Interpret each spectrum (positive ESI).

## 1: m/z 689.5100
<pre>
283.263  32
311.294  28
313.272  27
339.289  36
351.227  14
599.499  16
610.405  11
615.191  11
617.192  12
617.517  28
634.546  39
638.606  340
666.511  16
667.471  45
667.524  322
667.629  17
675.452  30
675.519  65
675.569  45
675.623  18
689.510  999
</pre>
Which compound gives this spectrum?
Tentative composition C43H70NaO5+. This ion alone may not settle the call. Retention 452 s.

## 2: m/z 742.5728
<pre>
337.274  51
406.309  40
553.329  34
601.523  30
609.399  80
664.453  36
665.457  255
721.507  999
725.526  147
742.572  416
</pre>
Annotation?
Tentative composition C42H81NO7P+. Some main peaks are unassigned, so the spectrum may be mixed. Retention 453 s.

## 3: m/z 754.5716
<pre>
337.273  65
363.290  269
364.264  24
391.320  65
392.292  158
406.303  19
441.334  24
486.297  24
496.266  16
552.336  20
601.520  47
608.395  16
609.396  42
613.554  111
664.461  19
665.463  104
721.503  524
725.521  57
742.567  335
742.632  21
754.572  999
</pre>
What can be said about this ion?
The ion is C43H81NO7P+. Retention 453 s.

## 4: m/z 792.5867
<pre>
184.072  44 (C5H15NO4P+)
363.289  157 (C23H39O3+)
387.289  210 (C25H39O3+)
391.321  32 (C25H43O3+)
392.292  75 (C20H43NO4P+)
406.308  109
601.522  15
613.552  65
651.534  80
651.566  67
665.457  24 (C38H66O7P+)
721.503  125 (C41H72NO7P+•)
725.518  16
734.568  23
742.570  92
754.572  485 (C43H81NO7P+ loss of C3H2)
792.590  999 (C46H83NO7P+ (precursor))
</pre>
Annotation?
Tentative composition C46H83NO7P+. Class: Glycerophospholipids. Retention 453 s.

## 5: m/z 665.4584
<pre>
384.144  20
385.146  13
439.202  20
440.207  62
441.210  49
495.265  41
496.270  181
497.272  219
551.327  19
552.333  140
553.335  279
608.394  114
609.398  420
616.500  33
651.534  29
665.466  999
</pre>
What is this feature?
Tentative composition C42H64O4P+. The selected precursor is its M+2 isotope peak. Retention 455 s.

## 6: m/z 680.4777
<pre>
439.204  58 (C26H32O4P+)
495.267  219 (C30H40O4P+)
496.272  35
497.274  43
551.329  262 (C34H48O4P+)
553.336  33
607.392  388 (C38H56O4P+ loss of C4H11N)
663.454  999 (C42H64O4P+ loss of NH3)
665.480  61
680.482  125 (C42H67NO4P+ (precursor))
</pre>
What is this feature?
Likely Tris(2,4-di-tert-butylphenyl)phosphate, CC(C)(C)c1ccc(OP(=O)(Oc2ccc(C(C)(C)C)cc2C(C)(C)C)Oc2ccc(C(C)(C)C)cc2C(C)(C)C)c(C(C)(C)C)c1 (C42H63O4P, [M+NH4]+). Class: Organic phosphoric acids and derivatives. Retention 455 s.
Possible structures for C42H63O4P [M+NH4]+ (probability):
Tris(2,4-di-tert-butylphenyl)phosphate, CC(C)(C)c1ccc(OP(=O)(Oc2ccc(C(C)(C)C)cc2C(C)(C)C)Oc2ccc(C(C)(C)C)cc2C(C)(C)C)c(C(C)(C)C)c1, p=73%
tris(3,5-ditert-butylphenyl) phosphate, CC(C)(C)c1cc(OP(=O)(Oc2cc(C(C)(C)C)cc(C(C)(C)C)c2)Oc2cc(C(C)(C)C)cc(C(C)(C)C)c2)cc(C(C)(C)C)c1, p=4%
none of these, p=23%

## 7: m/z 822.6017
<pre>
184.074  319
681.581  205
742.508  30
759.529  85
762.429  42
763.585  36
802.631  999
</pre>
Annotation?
Tentative composition C47H85NO8P+. A better scan would help confirm this. Retention 456 s.

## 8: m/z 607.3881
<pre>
313.274  134
327.079  29
337.273  627
383.141  71 (C22H24O4P+)
439.203  175 (C26H32O4P+)
495.264  486 (C30H40O4P+)
551.326  413 (C34H48O4P+ loss of C4H8)
607.389  999 (C38H56O4P+ (precursor))
</pre>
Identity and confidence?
Tentative composition C38H56O4P+. A better scan would help confirm this. Retention 456 s.

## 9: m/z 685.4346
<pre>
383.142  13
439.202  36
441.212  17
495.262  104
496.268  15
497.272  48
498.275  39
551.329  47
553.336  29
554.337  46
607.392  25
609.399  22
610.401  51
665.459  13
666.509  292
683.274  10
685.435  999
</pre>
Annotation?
The ion is C42H63NaO4P+. A better scan would help confirm this. Retention 457 s.

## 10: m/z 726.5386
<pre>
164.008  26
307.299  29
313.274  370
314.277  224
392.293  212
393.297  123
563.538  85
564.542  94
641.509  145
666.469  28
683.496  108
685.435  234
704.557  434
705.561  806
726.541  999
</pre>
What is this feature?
The ion is C39H78NNaO7P+. This ion alone may not settle the call. Retention 460 s.

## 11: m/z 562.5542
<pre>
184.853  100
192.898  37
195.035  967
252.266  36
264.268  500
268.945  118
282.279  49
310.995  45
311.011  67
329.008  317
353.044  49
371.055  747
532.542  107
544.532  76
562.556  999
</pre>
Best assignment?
Tentative composition C37H72NO2+. Some main peaks are unassigned, so the spectrum may be mixed. Retention 461 s.

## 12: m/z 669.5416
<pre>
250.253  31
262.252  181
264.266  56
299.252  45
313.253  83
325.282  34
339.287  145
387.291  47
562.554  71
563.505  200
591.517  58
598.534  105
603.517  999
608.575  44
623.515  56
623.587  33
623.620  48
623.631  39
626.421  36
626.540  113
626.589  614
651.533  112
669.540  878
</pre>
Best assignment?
Losses from the precursor: H2O to 651.533, HNCO to 626.540. Retention 462 s.

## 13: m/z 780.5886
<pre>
184.073  75 (C5H15NO4P+)
361.273  23 (C23H37O3+)
389.305  356 (C25H41O3+)
392.292  167 (C20H43NO4P+)
420.323  16
512.312  24 (C27H47NO6P+)
639.569  101 (C43H75O3+)
730.577  37 (C41H81NO7P+ loss of C4H2)
748.620  421
762.577  15
780.588  999 (C45H83NO7P+ (precursor))
</pre>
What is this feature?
The ion is C45H83NO7P+. Class: Glycerophospholipids. Retention 463 s.

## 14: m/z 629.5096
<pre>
313.275  130 (C19H37O3+)
325.275  89 (C20H37O3+)
327.289  161 (C20H39O3+)
337.275  144 (C21H37O3+)
339.291  91 (C21H39O3+)
551.503  226
586.543  27
589.518  566
607.525  24
624.557  197
629.510  999 (C38H70NaO5+ (precursor))
</pre>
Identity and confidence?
Tentative composition C38H70NaO5+. Retention 469 s.

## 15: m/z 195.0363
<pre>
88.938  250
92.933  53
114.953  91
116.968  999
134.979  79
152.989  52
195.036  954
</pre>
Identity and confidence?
Reads as inorganic or metal-containing ion. Retention 471 s.

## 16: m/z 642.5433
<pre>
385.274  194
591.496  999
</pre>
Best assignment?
Tentative composition C41H72NO4+. Retention 473 s.

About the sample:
Organism or sample type: Rattus norvegicus
Preparation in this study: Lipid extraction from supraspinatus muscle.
Health: rotator cuff tear
Setting: left shoulder
Time: 30 days after surgery
Material: supraspinatus muscle
Dataset: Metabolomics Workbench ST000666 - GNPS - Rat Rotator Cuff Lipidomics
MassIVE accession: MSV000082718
